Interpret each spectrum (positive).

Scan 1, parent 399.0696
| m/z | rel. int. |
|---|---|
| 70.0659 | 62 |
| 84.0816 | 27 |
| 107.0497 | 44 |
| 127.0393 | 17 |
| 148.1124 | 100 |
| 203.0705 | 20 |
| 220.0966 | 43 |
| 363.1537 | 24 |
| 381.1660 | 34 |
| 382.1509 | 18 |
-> Low-mass fragments fit 148.1124 C10H14N+, 127.0393 C6H7O3+, 107.0497 C7H7O+, 84.0816 C5H10N+, 70.0659 C4H8N+. No formula scored well. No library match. RT = 81 s

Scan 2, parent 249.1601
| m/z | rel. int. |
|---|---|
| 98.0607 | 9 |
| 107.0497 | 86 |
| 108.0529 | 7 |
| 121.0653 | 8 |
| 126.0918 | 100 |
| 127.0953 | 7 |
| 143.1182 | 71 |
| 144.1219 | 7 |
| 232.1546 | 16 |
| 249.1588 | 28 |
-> C14H21N2O2+; most likely C14H20N2O2 as [M+H]+. No structure assigned. (p = 0.86). RT = 84 s.
Annotated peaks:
  249.1588 = C14H21N2O2+ (precursor)
  143.1182 = C7H15N2O+ (loss of C7H6O)
  126.0918 = C7H12NO+ (loss of C7H9NO)
  121.0653 = C8H9O+ (loss of C6H12N2O)
  107.0497 = C7H7O+ (loss of C7H14N2O)
  98.0607 = C5H8NO+ (loss of C9H13NO)

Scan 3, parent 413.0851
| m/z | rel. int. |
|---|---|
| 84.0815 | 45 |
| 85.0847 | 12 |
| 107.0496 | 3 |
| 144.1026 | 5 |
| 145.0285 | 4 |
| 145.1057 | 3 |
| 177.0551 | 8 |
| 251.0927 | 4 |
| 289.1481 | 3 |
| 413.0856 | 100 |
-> Low-mass fragments fit 144.1026 C7H14NO2+, 107.0496 C7H7O+, 84.0815 C5H10N+. No formula scored well. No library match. RT = 83 s

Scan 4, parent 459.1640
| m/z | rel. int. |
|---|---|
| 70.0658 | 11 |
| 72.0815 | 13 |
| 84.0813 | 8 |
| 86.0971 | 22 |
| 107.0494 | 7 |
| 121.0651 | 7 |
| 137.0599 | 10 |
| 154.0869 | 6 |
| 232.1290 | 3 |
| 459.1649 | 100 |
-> Low-mass fragments fit 154.0869 C8H12NO2+, 121.0651 C8H9O+, 107.0494 C7H7O+, 86.0971 C5H12N+, 84.0813 C5H10N+, 72.0815 C4H10N+, 70.0658 C4H8N+. No formula scored well. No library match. RT = 82 s

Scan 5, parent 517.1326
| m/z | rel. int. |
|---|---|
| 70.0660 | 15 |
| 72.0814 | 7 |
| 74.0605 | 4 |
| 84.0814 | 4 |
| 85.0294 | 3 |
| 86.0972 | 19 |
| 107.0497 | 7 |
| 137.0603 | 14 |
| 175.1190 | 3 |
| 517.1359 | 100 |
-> Low-mass fragments fit 137.0603 C8H9O2+, 107.0497 C7H7O+, 86.0972 C5H12N+, 84.0814 C5H10N+, 74.0605 C3H8NO+, 72.0814 C4H10N+. No formula scored well. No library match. RT = 81 s

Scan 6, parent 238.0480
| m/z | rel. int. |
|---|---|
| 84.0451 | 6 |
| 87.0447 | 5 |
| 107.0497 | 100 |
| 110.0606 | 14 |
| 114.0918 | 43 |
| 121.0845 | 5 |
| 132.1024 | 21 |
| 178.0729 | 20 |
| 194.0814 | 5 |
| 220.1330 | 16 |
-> Tentative composition C12H9NNaO3+. This ion alone may not settle the call. RT = 80 s

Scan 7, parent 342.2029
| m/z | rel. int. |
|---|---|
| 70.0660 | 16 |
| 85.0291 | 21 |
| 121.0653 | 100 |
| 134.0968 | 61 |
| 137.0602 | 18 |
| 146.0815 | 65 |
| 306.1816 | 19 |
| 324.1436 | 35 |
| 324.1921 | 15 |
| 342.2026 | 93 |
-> Precursor loses 2 H2O to 306.1816. Tentative formulas, best first: C16H28N3O5+ (score 0.89, explains 61%). The first would be C16H27N3O5 as [M+H]+. If C16H28N3O5+: fragment formulas: 146.0815 C6H12NO3+, 137.0602 C8H9O2+, 134.0968 C9H12N+, 121.0653 C8H9O+, 85.0291 C4H5O2+, 70.0660 C4H8N+. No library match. RT = 80 s

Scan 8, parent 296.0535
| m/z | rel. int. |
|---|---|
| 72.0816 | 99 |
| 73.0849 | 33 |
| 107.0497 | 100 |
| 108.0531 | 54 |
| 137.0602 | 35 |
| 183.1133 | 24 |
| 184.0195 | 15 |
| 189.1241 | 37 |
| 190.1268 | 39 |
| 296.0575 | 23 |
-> Low-mass fragments fit 107.0497 C7H7O+, 72.0816 C4H10N+. No formula scored well. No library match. RT = 78 s

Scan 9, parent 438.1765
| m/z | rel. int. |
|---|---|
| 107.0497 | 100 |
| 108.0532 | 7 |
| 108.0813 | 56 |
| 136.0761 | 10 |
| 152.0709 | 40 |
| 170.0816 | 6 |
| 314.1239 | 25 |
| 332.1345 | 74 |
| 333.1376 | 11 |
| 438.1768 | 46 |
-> Tentative composition C21H28NO9+. (p = 0.83). RT = 79 s.
Annotated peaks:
  438.1768 = C21H28NO9+ (precursor)
  170.0816 = C8H12NO3+
  152.0709 = C8H10NO2+
  136.0761 = C8H10NO+
  108.0813 = C7H10N+
  107.0497 = C7H7O+

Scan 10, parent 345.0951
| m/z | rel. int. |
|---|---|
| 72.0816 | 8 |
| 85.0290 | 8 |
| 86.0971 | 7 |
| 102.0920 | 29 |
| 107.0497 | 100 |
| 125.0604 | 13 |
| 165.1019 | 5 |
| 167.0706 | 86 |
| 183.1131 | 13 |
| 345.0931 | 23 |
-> Tentative composition C16H18NaO7+. This ion alone may not settle the call. (p = 0.70). RT = 79 s.
Annotated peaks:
  345.0931 = C16H18NaO7+ (precursor)
  167.0706 = C9H11O3+ (loss of C7H7NaO4)
  125.0604 = C7H9O2+
  107.0497 = C7H7O+
  85.0290 = C4H5O2+

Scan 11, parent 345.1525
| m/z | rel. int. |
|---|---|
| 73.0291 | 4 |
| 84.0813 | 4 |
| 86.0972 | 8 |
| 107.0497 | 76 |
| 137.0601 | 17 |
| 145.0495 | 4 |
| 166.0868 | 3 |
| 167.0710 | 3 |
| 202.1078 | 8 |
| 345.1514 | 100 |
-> Low-mass fragments fit 107.0497 C7H7O+, 86.0972 C5H12N+, 73.0291 C3H5O2+. No formula scored well. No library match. RT = 84 s

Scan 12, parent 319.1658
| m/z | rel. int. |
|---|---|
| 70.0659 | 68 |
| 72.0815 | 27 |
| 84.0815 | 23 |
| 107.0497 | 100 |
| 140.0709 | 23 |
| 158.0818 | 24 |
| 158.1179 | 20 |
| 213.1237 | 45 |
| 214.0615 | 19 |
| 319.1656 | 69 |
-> Tentative composition C17H23N2O4+. (p = 0.58). RT = 87 s.
Annotated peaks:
  319.1656 = C17H23N2O4+ (precursor)
  213.1237 = C10H17N2O3+ (loss of C7H6O)
  158.1179 = C8H16NO2+ (loss of C9H7NO2)
  158.0818 = C7H12NO3+ (loss of C10H11NO)
  140.0709 = C7H10NO2+ (loss of C10H13NO2)
  107.0497 = C7H7O+
  84.0815 = C5H10N+
  72.0815 = C4H10N+
  70.0659 = C4H8N+

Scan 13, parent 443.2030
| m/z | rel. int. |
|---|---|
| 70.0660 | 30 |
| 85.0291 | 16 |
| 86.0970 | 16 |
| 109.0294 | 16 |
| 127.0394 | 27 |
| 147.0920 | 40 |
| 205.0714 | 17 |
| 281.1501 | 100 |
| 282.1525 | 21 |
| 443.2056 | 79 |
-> Tentative composition C20H31N2O9+. This ion alone may not settle the call. (p = 0.55). RT = 79 s.
Annotated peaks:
  443.2056 = C20H31N2O9+ (precursor)
  281.1501 = C14H21N2O4+ (loss of C6H10O5)
  205.0714 = C8H13O6+
  147.0920 = C9H11N2+
  127.0394 = C6H7O3+
  109.0294 = C6H5O2+
  86.0970 = C5H12N+
  85.0291 = C4H5O2+
  70.0660 = C4H8N+

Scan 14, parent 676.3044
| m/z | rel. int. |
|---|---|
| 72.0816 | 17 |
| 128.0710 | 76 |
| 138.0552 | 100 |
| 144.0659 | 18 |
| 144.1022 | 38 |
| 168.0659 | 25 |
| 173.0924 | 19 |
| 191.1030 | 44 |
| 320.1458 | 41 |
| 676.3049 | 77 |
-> C28H46N5O14+; most likely C28H45N5O14 as [M+H]+. No structure assigned. (p = 0.71). RT = 87 s.
Annotated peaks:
  676.3049 = C28H46N5O14+ (precursor)
  191.1030 = C7H15N2O4+
  173.0924 = C7H13N2O3+
  168.0659 = C8H10NO3+
  144.1022 = C7H14NO2+
  144.0659 = C6H10NO3+
  138.0552 = C7H8NO2+
  128.0710 = C6H10NO2+
  72.0816 = C4H10N+
Chance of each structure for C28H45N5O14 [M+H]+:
  CC(=O)NC1C2OCC(O2)C(O)C1OC(C)C(=O)NC(C(=O)NC(CCC(=O)NC(CCCC(N)C(=O)O)C(=O)O)C(=O)O)C(C)C (in silico) (0.12)
  something else (0.88)

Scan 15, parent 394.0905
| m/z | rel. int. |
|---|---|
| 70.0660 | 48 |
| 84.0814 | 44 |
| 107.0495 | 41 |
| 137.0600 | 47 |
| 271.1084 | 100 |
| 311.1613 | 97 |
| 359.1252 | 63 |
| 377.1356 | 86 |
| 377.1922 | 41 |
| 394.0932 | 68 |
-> Low-mass fragments fit 107.0495 C7H7O+, 84.0814 C5H10N+. No formula scored well. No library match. RT = 82 s

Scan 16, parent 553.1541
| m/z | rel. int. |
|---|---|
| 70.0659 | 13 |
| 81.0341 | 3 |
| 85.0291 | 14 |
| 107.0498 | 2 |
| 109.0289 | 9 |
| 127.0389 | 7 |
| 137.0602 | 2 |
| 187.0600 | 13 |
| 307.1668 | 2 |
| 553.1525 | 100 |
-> Low-mass fragments fit 109.0289 C6H5O2+, 107.0498 C7H7O+, 85.0291 C4H5O2+, 81.0341 C5H5O+, 70.0659 C4H8N+. No formula scored well. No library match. RT = 78 s

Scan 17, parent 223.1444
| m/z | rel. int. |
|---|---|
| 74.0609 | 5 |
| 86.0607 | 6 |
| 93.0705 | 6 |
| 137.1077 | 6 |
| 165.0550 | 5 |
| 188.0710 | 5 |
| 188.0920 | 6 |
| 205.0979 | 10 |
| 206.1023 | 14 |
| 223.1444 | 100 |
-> Tentative composition C12H19N2O2+. (p = 0.65). RT = 89 s.
Annotated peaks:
  223.1444 = C12H19N2O2+ (precursor)
  137.1077 = C8H13N2+ (loss of C4H6O2)
  93.0705 = C7H9+ (loss of C5H10N2O2)
  86.0607 = C4H8NO+ (loss of C8H11NO)
  74.0609 = C3H8NO+ (loss of C9H11NO)

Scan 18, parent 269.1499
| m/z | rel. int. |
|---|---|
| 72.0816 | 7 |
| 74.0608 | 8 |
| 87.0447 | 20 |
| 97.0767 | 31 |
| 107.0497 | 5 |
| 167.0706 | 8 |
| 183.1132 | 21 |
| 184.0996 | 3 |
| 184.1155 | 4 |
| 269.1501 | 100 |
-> Tentative formulas, best first: C13H21N2O4+ (score 0.89, explains 69%). The first would be C13H20N2O4 as [M+H]+. If C13H21N2O4+: peaks explained: 183.1132 C9H15N2O2+, 167.0706 C9H11O3+, 107.0497 C7H7O+, 97.0767 C5H9N2+, 87.0447 C4H7O2+, 74.0608 C3H8NO+, 72.0816 C4H10N+. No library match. RT = 80 s

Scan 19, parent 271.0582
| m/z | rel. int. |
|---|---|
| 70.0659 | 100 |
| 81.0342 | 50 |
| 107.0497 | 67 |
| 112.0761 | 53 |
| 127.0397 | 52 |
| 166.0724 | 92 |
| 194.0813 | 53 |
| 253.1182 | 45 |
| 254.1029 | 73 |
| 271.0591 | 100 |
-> Low-mass fragments fit 127.0397 C6H7O3+, 112.0761 C6H10NO+, 107.0497 C7H7O+, 81.0342 C5H5O+, 70.0659 C4H8N+. No formula scored well. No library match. RT = 84 s

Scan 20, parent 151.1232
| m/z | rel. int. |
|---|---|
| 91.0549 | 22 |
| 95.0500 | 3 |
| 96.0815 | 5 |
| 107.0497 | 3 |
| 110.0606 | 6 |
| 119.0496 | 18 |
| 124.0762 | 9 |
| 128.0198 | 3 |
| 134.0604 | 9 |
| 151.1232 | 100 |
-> C9H15N2+; most likely C9H14N2 as [M+H]+. No structure assigned. RT = 89 s

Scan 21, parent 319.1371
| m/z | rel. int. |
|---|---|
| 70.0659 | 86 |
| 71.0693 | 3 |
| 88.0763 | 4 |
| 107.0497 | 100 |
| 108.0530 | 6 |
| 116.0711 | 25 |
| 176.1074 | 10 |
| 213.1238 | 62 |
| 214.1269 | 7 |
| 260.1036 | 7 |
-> Low-mass fragments fit 116.0711 C5H10NO2+, 107.0497 C7H7O+, 70.0659 C4H8N+. No formula scored well. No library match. RT = 81 s

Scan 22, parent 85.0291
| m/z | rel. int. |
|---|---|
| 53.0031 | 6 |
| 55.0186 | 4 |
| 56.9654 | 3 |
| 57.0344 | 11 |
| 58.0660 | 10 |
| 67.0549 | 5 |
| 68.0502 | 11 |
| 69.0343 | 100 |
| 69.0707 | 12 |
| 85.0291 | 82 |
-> Tentative composition C4H5O2+. RT = 83 s

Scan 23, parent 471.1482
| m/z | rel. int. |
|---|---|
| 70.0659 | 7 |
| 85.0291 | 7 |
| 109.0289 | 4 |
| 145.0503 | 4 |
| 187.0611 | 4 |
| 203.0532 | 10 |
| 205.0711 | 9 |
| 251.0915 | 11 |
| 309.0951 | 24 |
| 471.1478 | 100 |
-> Precursor loses C6H10O5 to 309.0951. Low-mass fragments fit 145.0503 C6H9O4+, 109.0289 C6H5O2+, 85.0291 C4H5O2+. No formula scored well. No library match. RT = 78 s

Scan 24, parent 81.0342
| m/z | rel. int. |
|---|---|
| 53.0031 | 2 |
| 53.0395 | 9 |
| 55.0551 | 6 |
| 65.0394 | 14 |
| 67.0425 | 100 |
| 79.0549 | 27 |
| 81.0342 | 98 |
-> Tentative composition C5H5O+. RT = 85 s

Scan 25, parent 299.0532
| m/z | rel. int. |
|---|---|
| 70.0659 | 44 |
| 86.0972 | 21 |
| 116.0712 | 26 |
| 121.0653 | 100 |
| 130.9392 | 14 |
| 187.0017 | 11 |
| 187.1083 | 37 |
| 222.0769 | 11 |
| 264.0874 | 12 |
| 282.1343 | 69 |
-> Low-mass fragments fit 121.0653 C8H9O+, 116.0712 C5H10NO2+, 86.0972 C5H12N+. No formula scored well. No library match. RT = 85 s

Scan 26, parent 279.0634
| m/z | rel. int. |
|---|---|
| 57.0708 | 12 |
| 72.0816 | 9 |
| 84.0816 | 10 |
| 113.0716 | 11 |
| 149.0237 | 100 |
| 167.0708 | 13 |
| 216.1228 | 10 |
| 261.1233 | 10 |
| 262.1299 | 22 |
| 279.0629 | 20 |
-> Tentative composition C15H12NaO4+. This ion alone may not settle the call. (p = 0.77). RT = 80 s.
Annotated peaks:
  279.0629 = C15H12NaO4+ (precursor)
  149.0237 = C8H5O3+ (loss of C7H7NaO)

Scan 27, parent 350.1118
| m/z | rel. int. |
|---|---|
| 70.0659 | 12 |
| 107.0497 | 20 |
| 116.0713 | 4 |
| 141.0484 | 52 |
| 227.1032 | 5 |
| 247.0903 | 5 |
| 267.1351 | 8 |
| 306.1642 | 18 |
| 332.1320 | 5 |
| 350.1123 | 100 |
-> Composition C14H21KN3O5+; not identified further. This ion alone may not settle the call. RT = 86 s

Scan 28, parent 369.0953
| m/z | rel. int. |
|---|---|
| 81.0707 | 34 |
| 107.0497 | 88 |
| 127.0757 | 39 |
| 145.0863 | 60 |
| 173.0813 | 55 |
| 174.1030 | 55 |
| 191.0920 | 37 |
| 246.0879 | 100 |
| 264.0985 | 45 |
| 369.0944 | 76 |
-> Low-mass fragments fit 174.1030 C10H12N3+, 145.0863 C7H13O3+, 127.0757 C7H11O2+, 107.0497 C7H7O+, 81.0707 C6H9+. No formula scored well. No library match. RT = 89 s

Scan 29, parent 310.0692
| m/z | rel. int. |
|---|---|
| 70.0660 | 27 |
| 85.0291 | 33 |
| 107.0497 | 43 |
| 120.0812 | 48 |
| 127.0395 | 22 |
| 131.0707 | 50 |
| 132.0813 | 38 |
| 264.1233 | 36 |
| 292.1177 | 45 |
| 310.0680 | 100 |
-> Low-mass fragments fit 132.0813 C9H10N+, 131.0707 C6H11O3+, 127.0395 C6H7O3+, 120.0812 C8H10N+, 107.0497 C7H7O+, 85.0291 C4H5O2+. No formula scored well. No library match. RT = 77 s

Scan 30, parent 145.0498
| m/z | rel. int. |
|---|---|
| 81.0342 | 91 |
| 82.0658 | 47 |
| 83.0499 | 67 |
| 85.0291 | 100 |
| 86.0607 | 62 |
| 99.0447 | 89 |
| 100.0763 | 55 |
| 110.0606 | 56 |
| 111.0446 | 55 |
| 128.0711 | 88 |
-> Precursor loses CH2O2 to 99.0447, C2H4O2 to 85.0291, CH2O2 + H2O to 81.0342. Low-mass fragments fit 111.0446 C6H7O2+, 110.0606 C6H8NO+, 99.0447 C5H7O2+, 85.0291 C4H5O2+, 83.0499 C5H7O+, 82.0658 C5H8N+, 81.0342 C5H5O+. No formula scored well. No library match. RT = 89 s

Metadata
Species: Cyrtopodium glutiniferum
Instrument: Q Exactive Plus
Study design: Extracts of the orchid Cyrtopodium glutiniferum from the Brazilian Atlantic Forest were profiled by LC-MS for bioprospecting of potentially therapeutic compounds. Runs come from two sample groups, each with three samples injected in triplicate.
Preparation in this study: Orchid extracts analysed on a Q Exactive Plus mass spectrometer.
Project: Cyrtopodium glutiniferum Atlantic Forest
